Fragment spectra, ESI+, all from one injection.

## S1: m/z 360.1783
105.0341 (13, C7H5O+), 106.0375 (1), 163.0749 (100, C10H11O2+), 164.0776 (12)
Which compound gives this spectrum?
Tentatively Di(propylene glycol) dibenzoate, CC(COCC(C)OC(=O)c1ccccc1)OC(=O)c1ccccc1 (C20H22O5, [M+NH4]+). Likely class: Benzene and substituted derivatives. RT 3.9 min.
Ranked candidates for C20H22O5 [M+NH4]+: Di(propylene glycol) dibenzoate, CC(COCC(C)OC(=O)c1ccccc1)OC(=O)c1ccccc1 (63%); 2-(2-benzoyloxypropoxy)propyl benzoate, CC(COC(=O)c1ccccc1)OCC(C)OC(=O)c1ccccc1 (14%); 2-(1-benzoyloxypropan-2-yloxy)propyl benzoate, CC(COC(=O)c1ccccc1)OC(C)COC(=O)c1ccccc1 (6%); 3-(3-benzoyloxypropoxy)propyl benzoate, O=C(OCCCOCCCOC(=O)c1ccccc1)c1ccccc1 (4%); not listed (13%)

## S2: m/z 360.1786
105.0337 (12, C7H5O+), 163.0748 (100, C10H11O2+), 164.0780 (13)
What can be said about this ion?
Tentatively Di(propylene glycol) dibenzoate, CC(COCC(C)OC(=O)c1ccccc1)OC(=O)c1ccccc1 (C20H22O5, [M+NH4]+). Likely class: Benzene and substituted derivatives. RT 3.9 min.
Ranked candidates for C20H22O5 [M+NH4]+: Di(propylene glycol) dibenzoate, CC(COCC(C)OC(=O)c1ccccc1)OC(=O)c1ccccc1 (63%); 2-(2-benzoyloxypropoxy)propyl benzoate, CC(COC(=O)c1ccccc1)OCC(C)OC(=O)c1ccccc1 (14%); 2-(1-benzoyloxypropan-2-yloxy)propyl benzoate, CC(COC(=O)c1ccccc1)OC(C)COC(=O)c1ccccc1 (6%); 3-(3-benzoyloxypropoxy)propyl benzoate, O=C(OCCCOCCCOC(=O)c1ccccc1)c1ccccc1 (4%); not listed (13%)

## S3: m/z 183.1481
72.0828 (31), 73.0676 (1), 73.0865 (3), 85.0672 (3), 125.0710 (1), 127.1066 (1), 137.1120 (1), 142.9595 (1), 156.1371 (100, C9H18NO+ (HCN lost)), 156.1700 (2), 157.1405 (12), 159.9689 (2), 165.0941 (2), 183.1476 (46, precursor)
What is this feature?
Likely formula C10H18N2O ([M+H]+, ion C10H19N2O+). A better scan would help confirm this. RT 4.0 min.

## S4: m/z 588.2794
83.0505 (15, C5H7O+), 121.0273 (16, C7H5O2+), 187.1101 (29, C13H15O+), 229.1566 (19, C16H21O+), 267.1724 (14, C19H23O+), 285.1828 (15, C19H25O2+), 293.1526 (75, C20H21O2+), 294.1567 (12), 295.1678 (13, C20H23O2+), 311.1648 (26, C20H23O3+), 313.1757 (32, C20H25O3+), 373.2016 (23, C22H29O5+), 433.2202 (100, C24H33O7+), 434.2225 (20)
Which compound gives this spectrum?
Likely formula C31H38O10 ([M+NH4]+, ion C31H42NO10+). RT 4.0 min.

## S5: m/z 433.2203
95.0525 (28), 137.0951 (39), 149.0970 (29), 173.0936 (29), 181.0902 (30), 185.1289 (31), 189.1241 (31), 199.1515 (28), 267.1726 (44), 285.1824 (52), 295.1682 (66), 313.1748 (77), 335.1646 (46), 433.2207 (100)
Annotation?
The ion is C24H33O7+. A better scan would help confirm this. Much of the strong signal is not assigned to this ion. RT 4.2 min.

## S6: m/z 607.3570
121.1047 (25), 169.0973 (22, C8H13N2O2+), 215.1400 (18, C10H19N2O3+), 229.1618 (20), 239.1369 (26, C12H19N2O3+), 249.1609 (17), 277.1471 (16), 285.1851 (20, C19H25O2+), 295.1677 (20), 313.1771 (29), 331.1841 (14, C15H27N2O6+), 345.2018 (18), 433.2255 (100, C24H33O7+), 489.2964 (40, C27H41N2O6+)
Annotation?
Best ion formula, uncertain: C32H51N2O9+. This ion alone may not settle the call. RT 4.3 min.

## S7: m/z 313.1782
121.0644 (6, C8H9O+), 123.0807 (6, C8H11O+), 163.1110 (6, C11H15O+), 171.0807 (7, C12H11O+), 191.1041 (5, C12H15O2+), 207.1176 (7, C16H15+), 211.1099 (6, C15H15O+), 212.1183 (5), 225.1251 (8, C16H17O+ (C4H8O2 lost)), 267.1723 (10, C19H23O+ (CH2O2 lost)), 277.1589 (6, C20H21O+ (2 H2O lost)), 285.1842 (5, C19H25O2+ (CO lost)), 295.1664 (24, C20H23O2+ (H2O lost)), 313.1777 (100, precursor)
What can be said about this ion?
Best ion formula, uncertain: C20H25O3+. A better scan would help confirm this. RT 4.3 min.

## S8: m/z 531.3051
83.0522 (5), 197.1365 (4), 249.1678 (4, C12H25O5+), 253.1204 (5), 267.1735 (10, C19H23O+), 281.1354 (13), 285.1833 (8), 295.1674 (35), 313.1773 (100), 314.1864 (11), 340.1751 (6, C17H26NO6+), 355.1878 (8), 473.2582 (9, C26H37N2O6+ (C3H6O lost)), 531.3047 (19, precursor)
What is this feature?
Best ion formula, uncertain: C29H43N2O7+. This ion alone may not settle the call. RT 4.3 min.

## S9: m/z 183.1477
72.0840 (69), 73.0880 (2), 85.0653 (2), 87.9344 (2), 113.9611 (5), 121.9013 (1), 131.9706 (2), 141.9572 (2), 142.9547 (2), 156.1042 (2), 156.1380 (100, C9H18NO+ (HCN lost)), 157.1444 (8), 159.9656 (3), 183.1494 (38, precursor)
Best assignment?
Likely formula C10H18N2O ([M+H]+, ion C10H19N2O+). A better scan would help confirm this. RT 4.3 min.
Ranked candidates: N-(1-cyano-2-methylpropyl)-3-methylbutanamide, CC(C)CC(=O)NC(C#N)C(C)C as [M+H]+ (7%); Valrocemide, CCCC(CCC)C(=O)NCC(N)=O as [M+H-H2O]+ (4%); N-(1-cyano-2-methylpropyl)-2,2-dimethylpropanamide, CC(C)C(C#N)NC(=O)C(C)(C)C as [M+H]+ (3%); not listed (86%)

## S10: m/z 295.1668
159.0803 (5, C11H11O+), 171.1167 (6, C13H15+), 173.1265 (5), 183.1135 (9), 197.0944 (6, C14H13O+ (C6H10O lost)), 211.1118 (7, C15H15O+ (C5H8O lost)), 223.1108 (9, C16H15O+ (C4H8O lost)), 225.1272 (7, C16H17O+ (C4H6O lost)), 237.1213 (5), 239.1399 (6, C17H19O+ (C3H4O lost)), 249.1608 (6, C19H21+ (CH2O2 lost)), 267.1713 (24, C19H23O+ (CO lost)), 277.1580 (13, C20H21O+ (H2O lost)), 295.1672 (100, precursor)
Best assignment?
Best ion formula, uncertain: C20H23O2+. RT 4.4 min.

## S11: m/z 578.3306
187.1100 (32, C13H15O+), 189.1268 (11, C13H17O+), 201.1260 (9, C14H17O+), 229.1571 (28, C16H21O+), 267.1725 (22, C19H23O+), 277.1517 (9), 285.1823 (22, C19H25O2+), 295.1694 (18, C20H23O2+), 313.1787 (36, C20H25O3+), 331.1879 (13, C20H27O4+), 373.1983 (21, C22H29O5+), 433.2213 (100, C24H33O7+), 434.2263 (28), 501.2850 (14, C29H41O7+ (C2H7NO2 lost))
Identity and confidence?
Best ion formula, uncertain: C31H48NO9+. This ion alone may not settle the call. RT 4.4 min.

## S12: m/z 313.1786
123.0801 (7, C8H11O+), 163.1112 (6, C11H15O+), 171.0794 (7, C12H11O+), 191.1053 (5, C12H15O2+), 207.1144 (8, C16H15+), 211.1106 (5, C15H15O+), 225.1257 (8, C16H17O+ (C4H8O2 lost)), 253.1185 (5), 267.1729 (11, C19H23O+ (CH2O2 lost)), 277.1570 (5, C20H21O+ (2 H2O lost)), 285.1836 (5, C19H25O2+ (CO lost)), 295.1681 (22, C20H23O2+ (H2O lost)), 296.1717 (5), 313.1788 (100, precursor)
Identity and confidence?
Best ion formula, uncertain: C20H25O3+. RT 4.4 min.

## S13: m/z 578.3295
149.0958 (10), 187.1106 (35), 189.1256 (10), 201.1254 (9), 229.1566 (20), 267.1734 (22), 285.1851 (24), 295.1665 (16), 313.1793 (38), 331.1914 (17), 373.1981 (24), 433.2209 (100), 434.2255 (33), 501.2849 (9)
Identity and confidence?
Formula candidates: C31H48NO9+ (score 0.15, explains 100%). RT 4.4 min.

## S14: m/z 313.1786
121.0638 (4, C8H9O+), 123.0810 (6, C8H11O+), 163.1101 (5, C11H15O+), 171.0796 (6, C12H11O+), 207.1155 (8, C16H15+), 211.1111 (6, C15H15O+), 225.1266 (8, C16H17O+ (C4H8O2 lost)), 253.1205 (5, C17H17O2+ (C3H8O lost)), 267.1722 (10, C19H23O+ (CH2O2 lost)), 277.1569 (5, C20H21O+ (2 H2O lost)), 285.1835 (6, C19H25O2+ (CO lost)), 295.1676 (23, C20H23O2+ (H2O lost)), 296.1701 (4), 313.1791 (100, precursor)
What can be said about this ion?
The ion is C20H25O3+. A better scan would help confirm this. RT 4.4 min.

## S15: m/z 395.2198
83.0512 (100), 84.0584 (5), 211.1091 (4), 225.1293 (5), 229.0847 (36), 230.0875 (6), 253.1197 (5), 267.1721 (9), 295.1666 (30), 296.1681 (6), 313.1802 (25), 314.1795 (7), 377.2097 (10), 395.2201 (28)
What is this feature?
The ion is C25H31O4+. RT 4.4 min.

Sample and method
Source given for the study: eudicotyledons
MS platform: Maxis II q-TOF
Study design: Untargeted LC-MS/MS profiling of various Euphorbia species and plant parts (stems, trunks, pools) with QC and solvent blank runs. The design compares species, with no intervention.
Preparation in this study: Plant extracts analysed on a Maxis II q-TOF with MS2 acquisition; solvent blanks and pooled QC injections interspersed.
This injection: material: main branch
Data set: Various plant parts
